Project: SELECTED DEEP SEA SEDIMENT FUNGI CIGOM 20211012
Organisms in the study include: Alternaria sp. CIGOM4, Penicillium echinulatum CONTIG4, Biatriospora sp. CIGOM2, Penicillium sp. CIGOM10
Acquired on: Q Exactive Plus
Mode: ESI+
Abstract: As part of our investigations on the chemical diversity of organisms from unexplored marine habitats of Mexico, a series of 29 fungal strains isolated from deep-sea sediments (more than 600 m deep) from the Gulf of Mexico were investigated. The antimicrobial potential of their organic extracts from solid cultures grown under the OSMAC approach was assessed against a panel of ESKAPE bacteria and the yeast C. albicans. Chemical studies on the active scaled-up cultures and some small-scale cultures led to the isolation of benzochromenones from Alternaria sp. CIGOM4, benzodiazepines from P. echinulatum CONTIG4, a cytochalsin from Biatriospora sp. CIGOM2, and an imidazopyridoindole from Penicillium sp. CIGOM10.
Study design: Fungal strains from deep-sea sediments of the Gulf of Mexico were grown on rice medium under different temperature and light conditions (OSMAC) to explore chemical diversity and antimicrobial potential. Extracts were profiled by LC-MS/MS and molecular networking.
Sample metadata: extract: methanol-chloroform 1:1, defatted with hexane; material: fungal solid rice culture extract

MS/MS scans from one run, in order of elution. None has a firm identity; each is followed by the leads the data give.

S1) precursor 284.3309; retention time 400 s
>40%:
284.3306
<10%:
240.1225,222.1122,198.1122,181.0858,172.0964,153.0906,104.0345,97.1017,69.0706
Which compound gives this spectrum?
Tentative composition C19H42N+. This spectrum alone may not be enough to confirm it.

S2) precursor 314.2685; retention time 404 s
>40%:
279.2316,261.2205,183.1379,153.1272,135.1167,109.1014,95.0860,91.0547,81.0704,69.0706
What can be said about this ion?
Likely formula C18H32O3 ([M+NH4]+, ion C18H36NO3+).
Fragment ions: 279.2316 C18H31O2+; 183.1379 C11H19O2+; 153.1272 C10H17O+; 135.1167 C10H15+; 109.1014 C8H13+; 95.0860 C7H11+; 91.0547 C7H7+; 81.0704 C6H9+; 69.0706 C5H9+

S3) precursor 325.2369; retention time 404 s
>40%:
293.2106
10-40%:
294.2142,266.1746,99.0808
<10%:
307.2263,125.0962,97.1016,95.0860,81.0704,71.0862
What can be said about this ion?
The ion is C19H33O4+.

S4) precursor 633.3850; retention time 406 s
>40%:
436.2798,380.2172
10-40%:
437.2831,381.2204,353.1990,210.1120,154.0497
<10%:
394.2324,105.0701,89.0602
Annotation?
Low-mass fragments fit 105.0701 C8H9+, 89.0602 C4H9O2+.

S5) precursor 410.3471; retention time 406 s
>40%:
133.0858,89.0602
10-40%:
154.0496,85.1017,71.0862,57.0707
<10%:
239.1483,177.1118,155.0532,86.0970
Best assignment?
Tentatively 2-[2-[2-[2-(2-undecoxyethoxy)ethoxy]ethoxy]ethoxy]ethanol, CCCCCCCCCCCOCCOCCOCCOCCOCCO or a related isomer (C21H44O6, [M+NH4]+). Class: Organooxygen compounds.
Fragment ions: 85.1017 C6H13+; 71.0862 C5H11+; 57.0707 C4H9+
Ranked candidates for C21H44O6 [M+NH4]+: 2-[2-[2-[2-(2-undecoxyethoxy)ethoxy]ethoxy]ethoxy]ethanol, CCCCCCCCCCCOCCOCCOCCOCCOCCO: 53%; CC(C)CCCCCCCCOCCOCCOCCOCCOCCO: 6%; CCCCCCCC(C)CCOCCOCCOCCOCCOCCO: 5%; CCC(C)CCCCCCCOCCOCCOCCOCCOCCO: 5%; not listed: 31%

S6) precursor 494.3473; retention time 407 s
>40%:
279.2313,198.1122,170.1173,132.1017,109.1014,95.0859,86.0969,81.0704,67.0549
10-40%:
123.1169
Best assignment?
Tentative formulas, best first: C28H48NO6+, score 0.52. Assuming C28H48NO6+: assigned ions: 198.1122 C10H16NO3+, 170.1173 C9H16NO2+, 132.1017 C6H14NO2+, 123.1169 C9H15+, 109.1014 C8H13+, 95.0859 C7H11+, 86.0969 C5H12N+, 81.0704 C6H9+, 67.0549 C5H7+.

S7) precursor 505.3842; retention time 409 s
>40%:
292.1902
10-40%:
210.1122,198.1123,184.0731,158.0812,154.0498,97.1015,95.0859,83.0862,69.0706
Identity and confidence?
Low-mass fragments fit 158.0812 C7H12NO3+, 154.0498 C7H8NO3+, 97.1015 C7H13+, 95.0859 C7H11+, 83.0862 C6H11+.

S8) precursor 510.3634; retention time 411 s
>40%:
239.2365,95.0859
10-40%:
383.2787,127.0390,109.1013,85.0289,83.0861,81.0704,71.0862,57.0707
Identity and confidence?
Tentatively CCCCCCCCCCCCCCCC(=O)OCC1OC(OCC(O)CO)C(O)C(O)C1O or a related isomer (C25H48O9, [M+NH4]+).
Fragment ions: 239.2365 C16H31O+; 127.0390 C6H7O3+; 109.1013 C8H13+; 95.0859 C7H11+; 85.0289 C4H5O2+; 83.0861 C6H11+; 81.0704 C6H9+; 71.0862 C5H11+; 57.0707 C4H9+
Ranked candidates for C25H48O9 [M+NH4]+: CCCCCCCCCCCCCCCC(=O)OCC1OC(OCC(O)CO)C(O)C(O)C1O: 23%; not listed: 77%

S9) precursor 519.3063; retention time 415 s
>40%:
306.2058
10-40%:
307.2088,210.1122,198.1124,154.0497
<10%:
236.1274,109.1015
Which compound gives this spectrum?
Low-mass fragments fit 154.0497 C7H8NO3+, 109.1015 C8H13+.

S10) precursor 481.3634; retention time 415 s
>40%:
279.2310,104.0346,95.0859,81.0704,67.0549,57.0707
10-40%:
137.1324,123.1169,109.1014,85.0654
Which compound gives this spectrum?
Tentative formulas, best first: C27H49N2O5+, score 0.52. Assuming C27H49N2O5+: fragment formulas: 137.1324 C10H17+, 123.1169 C9H15+, 109.1014 C8H13+, 104.0346 C3H6NO3+, 95.0859 C7H11+, 85.0654 C5H9O+, 81.0704 C6H9+, 67.0549 C5H7+, 57.0707 C4H9+.

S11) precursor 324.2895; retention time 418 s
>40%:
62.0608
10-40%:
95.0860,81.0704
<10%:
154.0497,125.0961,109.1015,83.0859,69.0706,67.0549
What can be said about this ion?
Tentatively the lipid NAE 18:2 (C20H37NO2, [M+H]+).
Fragment ions: 125.0961 C8H13O+; 109.1015 C8H13+; 95.0860 C7H11+; 83.0859 C6H11+; 81.0704 C6H9+; 69.0706 C5H9+; 67.0549 C5H7+; 62.0608 C2H8NO+

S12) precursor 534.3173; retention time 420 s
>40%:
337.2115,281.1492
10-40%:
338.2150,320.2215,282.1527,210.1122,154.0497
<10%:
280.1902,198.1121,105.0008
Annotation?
Low-mass fragments fit 154.0497 C7H8NO3+.

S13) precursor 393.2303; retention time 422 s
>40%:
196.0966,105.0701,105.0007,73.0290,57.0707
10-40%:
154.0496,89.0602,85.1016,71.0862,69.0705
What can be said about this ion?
Low-mass fragments fit 105.0701 C8H9+, 89.0602 C4H9O2+, 85.1016 C6H13+. Possible markers: 89.0602 (polyethylene glycol unit).

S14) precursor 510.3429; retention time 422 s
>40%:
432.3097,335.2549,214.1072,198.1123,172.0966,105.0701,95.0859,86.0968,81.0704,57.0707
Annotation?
Low-mass fragments fit 105.0701 C8H9+, 95.0859 C7H11+, 86.0968 C5H12N+, 81.0704 C6H9+.

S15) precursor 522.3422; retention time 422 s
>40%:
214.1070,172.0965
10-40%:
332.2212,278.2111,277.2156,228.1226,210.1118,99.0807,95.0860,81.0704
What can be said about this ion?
Tentative composition C29H48NO7+.
Fragment ions: 278.2111 C17H28NO2+; 228.1226 C11H18NO4+; 214.1070 C10H16NO4+; 172.0965 C8H14NO3+; 99.0807 C6H11O+; 95.0860 C7H11+; 81.0704 C6H9+
